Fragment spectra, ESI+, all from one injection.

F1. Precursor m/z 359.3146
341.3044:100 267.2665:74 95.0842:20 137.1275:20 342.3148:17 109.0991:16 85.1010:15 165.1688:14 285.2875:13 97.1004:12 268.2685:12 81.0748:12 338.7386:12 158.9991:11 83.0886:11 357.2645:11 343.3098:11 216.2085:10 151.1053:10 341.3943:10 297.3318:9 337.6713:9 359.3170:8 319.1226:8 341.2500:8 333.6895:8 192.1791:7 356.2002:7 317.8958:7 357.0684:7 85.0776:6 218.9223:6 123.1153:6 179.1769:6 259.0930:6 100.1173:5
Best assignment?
A weak lead: MG 18:0, C21H42O4, [M+H]+. RT 10.4 min.
Peak assignments: 85.1010 = C6H13+ | 95.0842 = C7H11+ | 97.1004 = C7H13+ | 123.1153 = C9H15+ | 267.2665 = C18H35O+ (C3H8O3 lost) | 341.3044 = C21H41O3+ (H2O lost) | 359.3170 = C21H43O4+ (precursor)

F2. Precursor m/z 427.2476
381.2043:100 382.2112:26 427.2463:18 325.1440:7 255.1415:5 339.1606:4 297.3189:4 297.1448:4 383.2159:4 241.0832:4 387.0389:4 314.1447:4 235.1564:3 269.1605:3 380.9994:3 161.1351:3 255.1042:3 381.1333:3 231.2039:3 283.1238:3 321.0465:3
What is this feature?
Likely formula C26H34O5 ([M+H]+, ion C26H35O5+). Another ion of the same compound would help confirm this. RT 10.3 min.
Peak assignments: 325.1440 = C20H21O4+ | 339.1606 = C21H23O4+ (C5H12O lost) | 381.2043 = C24H29O4+ (C2H6O lost) | 427.2463 = C26H35O5+ (precursor)

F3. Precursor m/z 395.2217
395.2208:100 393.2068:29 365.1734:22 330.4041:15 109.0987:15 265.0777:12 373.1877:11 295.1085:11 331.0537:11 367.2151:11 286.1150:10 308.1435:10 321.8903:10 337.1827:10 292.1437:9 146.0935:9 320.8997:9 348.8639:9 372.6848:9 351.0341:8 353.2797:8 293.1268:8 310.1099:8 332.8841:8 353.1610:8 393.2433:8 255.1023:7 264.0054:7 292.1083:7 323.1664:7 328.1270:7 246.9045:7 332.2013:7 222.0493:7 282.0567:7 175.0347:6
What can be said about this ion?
Ion formula probably C25H31O4+. A better scan would help confirm this. RT 10.3 min.

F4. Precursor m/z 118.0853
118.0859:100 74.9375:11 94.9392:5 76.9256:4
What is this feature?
Ion formula probably C5H12NO2+. RT 10.3 min.

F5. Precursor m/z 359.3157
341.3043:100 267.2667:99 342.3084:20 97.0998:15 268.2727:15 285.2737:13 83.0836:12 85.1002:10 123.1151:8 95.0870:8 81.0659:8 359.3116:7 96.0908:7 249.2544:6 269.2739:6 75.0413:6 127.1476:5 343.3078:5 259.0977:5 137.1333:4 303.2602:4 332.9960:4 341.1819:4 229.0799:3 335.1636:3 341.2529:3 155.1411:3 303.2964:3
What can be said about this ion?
Probably MG 18:0, C21H42O4, as [M+H]+. A better scan would help confirm this. RT 10.4 min.
Peak assignments: 85.1002 = C6H13+ | 97.0998 = C7H13+ | 127.1476 = C9H19+ | 137.1333 = C10H17+ | 267.2667 = C18H35O+ (C3H8O3 lost) | 341.3043 = C21H41O3+ (H2O lost) | 359.3116 = C21H43O4+ (precursor)

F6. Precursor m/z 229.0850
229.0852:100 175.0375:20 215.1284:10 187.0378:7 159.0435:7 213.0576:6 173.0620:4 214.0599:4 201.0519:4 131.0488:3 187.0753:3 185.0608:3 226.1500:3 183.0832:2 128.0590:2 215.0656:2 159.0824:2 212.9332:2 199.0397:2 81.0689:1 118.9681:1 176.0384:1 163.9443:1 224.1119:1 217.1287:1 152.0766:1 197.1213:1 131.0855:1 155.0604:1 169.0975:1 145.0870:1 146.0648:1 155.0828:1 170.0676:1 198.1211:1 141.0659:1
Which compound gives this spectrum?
The ion is C14H13O3+. A better scan would help confirm this. RT 10.4 min.
Chance of each structure for C14H12O3 [M+H]+: Seselin, CC1(C)C=Cc2c(ccc3ccc(=O)oc23)O1: 0.22 | 2,2-dimethylpyrano[3,2-h]chromen-9-one, CC1(C)C=Cc2ccc3ccc(=O)oc3c2O1: 0.07 | 2,2-dimethylpyrano[2,3-b]chromen-5-one, CC1(C)C=Cc2c(oc3ccccc3c2=O)O1: 0.07 | not listed: 0.64
Peak assignments: 81.0689 = C6H9+ | 131.0488 = C9H7O+ (C5H6O2 lost) | 131.0855 = C10H11+ (C4H2O3 lost) | 159.0435 = C10H7O2+ (C4H6O lost) | 175.0375 = C10H7O3+ (C4H6 lost) | 185.0608 = C12H9O2+ (C2H4O lost) | 187.0378 = C11H7O3+ (C3H6 lost) | 187.0753 = C12H11O2+ (C2H2O lost) | 199.0397 = C12H7O3+ (C2H6 lost) | 229.0852 = C14H13O3+ (precursor)

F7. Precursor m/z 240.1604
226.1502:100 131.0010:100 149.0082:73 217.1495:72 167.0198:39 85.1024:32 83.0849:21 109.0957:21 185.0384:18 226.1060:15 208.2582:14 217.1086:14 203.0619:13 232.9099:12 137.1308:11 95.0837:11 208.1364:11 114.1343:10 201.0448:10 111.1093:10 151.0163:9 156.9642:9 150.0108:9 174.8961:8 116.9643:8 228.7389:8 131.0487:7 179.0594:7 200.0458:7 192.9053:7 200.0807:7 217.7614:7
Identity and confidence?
Low-mass fragments fit 85.1024 C6H13+, 83.0849 C6H11+. RT 10.4 min.

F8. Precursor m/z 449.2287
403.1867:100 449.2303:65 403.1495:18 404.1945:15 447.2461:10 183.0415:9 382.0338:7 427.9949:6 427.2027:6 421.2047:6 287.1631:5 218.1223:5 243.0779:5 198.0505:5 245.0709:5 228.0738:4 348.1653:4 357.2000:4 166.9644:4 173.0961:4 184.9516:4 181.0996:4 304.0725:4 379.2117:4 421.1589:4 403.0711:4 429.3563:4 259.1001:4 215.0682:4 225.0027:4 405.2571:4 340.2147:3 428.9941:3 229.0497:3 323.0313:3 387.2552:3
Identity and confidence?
Likely formula C26H34O5 ([M+Na]+, ion C26H34NaO5+). A better scan would help confirm this. RT 10.3 min.
Peak assignments: 173.0961 = C12H13O+ | 183.0415 = C10H8NaO2+ | 357.2000 = C20H30NaO4+ (C6H4O lost) | 403.1867 = C24H28NaO4+ (C2H6O lost) | 449.2303 = C26H34NaO5+ (precursor)

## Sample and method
Organism or sample type: Citrus sinensis
Acquired on: maXis 4G
Preparation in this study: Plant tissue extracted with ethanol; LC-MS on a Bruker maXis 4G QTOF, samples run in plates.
Genotype: rootstock: Swingle
Material: Roots
Strain: Valencia
Health: Sick
Hlb disease rating: 5
Title: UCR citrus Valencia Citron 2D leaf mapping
